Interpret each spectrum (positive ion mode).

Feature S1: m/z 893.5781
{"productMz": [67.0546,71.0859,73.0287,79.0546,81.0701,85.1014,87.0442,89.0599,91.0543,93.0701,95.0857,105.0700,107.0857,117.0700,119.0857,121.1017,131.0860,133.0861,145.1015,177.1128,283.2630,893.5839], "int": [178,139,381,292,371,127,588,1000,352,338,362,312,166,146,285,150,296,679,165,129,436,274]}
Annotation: Tentative composition C44H86NaO16+. This ion alone may not settle the call. Elutes at 489 s.
Peak assignments: 893.5839 precursor; 283.2630 C18H35O2+; 145.1015 C11H13+; 131.0860 C10H11+; 121.1017 C9H13+; 119.0857 C9H11+; 117.0700 C9H9+; 107.0857 C8H11+; 105.0700 C8H9+; 95.0857 C7H11+; 93.0701 C7H9+; 91.0543 C7H7+; 89.0599 C4H9O2+; 87.0442 C4H7O2+; 85.1014 C6H13+; 81.0701 C6H9+; 79.0546 C6H7+; 73.0287 C3H5O2+; 71.0859 C5H11+; 67.0546 C5H7+

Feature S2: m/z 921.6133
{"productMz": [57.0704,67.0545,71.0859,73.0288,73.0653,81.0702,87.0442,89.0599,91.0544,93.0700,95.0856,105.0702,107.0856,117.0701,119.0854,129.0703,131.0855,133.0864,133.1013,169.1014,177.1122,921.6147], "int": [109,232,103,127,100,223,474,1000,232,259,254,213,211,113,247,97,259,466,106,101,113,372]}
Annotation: Likely CCCCCCCCC=CCCCCCCCC(=O)OCCOCCOCCOCCOCCOCCOCCOCCOCCOCCOCCOCCOCCOCCO or a close isomer (C46H90O16, [M+Na]+). This ion alone may not settle the call. Elutes at 489 s.
Peak assignments: 921.6147 precursor; 169.1014 C13H13+; 131.0855 C10H11+; 129.0703 C10H9+; 119.0854 C9H11+; 117.0701 C9H9+; 107.0856 C8H11+; 105.0702 C8H9+; 95.0856 C7H11+; 93.0700 C7H9+; 91.0544 C7H7+; 89.0599 C4H9O2+; 87.0442 C4H7O2+; 81.0702 C6H9+; 73.0653 C4H9O+; 73.0288 C3H5O2+; 71.0859 C5H11+; 67.0545 C5H7+; 57.0704 C4H9+

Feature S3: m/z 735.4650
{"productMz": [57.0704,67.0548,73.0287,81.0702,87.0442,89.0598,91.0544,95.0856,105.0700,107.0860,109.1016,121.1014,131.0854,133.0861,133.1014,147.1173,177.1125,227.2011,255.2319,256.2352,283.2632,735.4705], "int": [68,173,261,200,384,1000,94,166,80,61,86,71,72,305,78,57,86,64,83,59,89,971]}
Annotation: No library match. Ranked ion formulas (unconfirmed): C41H67O11+, score 0.14. Fragments with one fitting formula: 147.1173 C11H15+, 131.0854 C10H11+, 121.1014 C9H13+, 109.1016 C8H13+, 107.0860 C8H11+, 105.0700 C8H9+, 95.0856 C7H11+, 91.0544 C7H7+, 89.0598 C4H9O2+, 87.0442 C4H7O2+, 81.0702 C6H9+, 73.0287 C3H5O2+, 67.0548 C5H7+, 57.0704 C4H9+. Elutes at 489 s.

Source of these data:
MS platform: Q Exactive
Study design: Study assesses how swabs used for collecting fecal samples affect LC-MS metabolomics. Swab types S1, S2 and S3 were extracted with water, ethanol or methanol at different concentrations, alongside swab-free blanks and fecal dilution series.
Method: C18 RP-UHPLC Q Exactive positive
Run type: blank
Dataset: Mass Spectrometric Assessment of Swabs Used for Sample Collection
Tags: Swab, metabolomics, GNPS, feces
